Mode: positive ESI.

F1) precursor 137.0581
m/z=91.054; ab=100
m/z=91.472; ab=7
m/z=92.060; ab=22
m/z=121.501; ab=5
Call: Likely formula C8H8O2 ([M+H]+, ion C8H9O2+). This scan alone may not settle the call. (p = 0.72). Observed at 176 s.
Peak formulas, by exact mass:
- 91.054 C7H7+ (loss of CH2O2)
Chance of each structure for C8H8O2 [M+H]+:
- Phenylacetic acid, O=C(O)Cc1ccccc1 24%
- 2-Hydroxyacetophenone, O=C(CO)c1ccccc1 3%
- other 73%

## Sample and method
Organism: Staphylococcus aureus
Instrument: maXis
Study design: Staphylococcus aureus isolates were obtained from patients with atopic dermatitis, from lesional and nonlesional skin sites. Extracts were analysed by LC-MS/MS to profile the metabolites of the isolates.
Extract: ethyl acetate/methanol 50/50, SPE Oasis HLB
Material: bacterial isolate extract
Clinical group: atopic dermatitis
Project: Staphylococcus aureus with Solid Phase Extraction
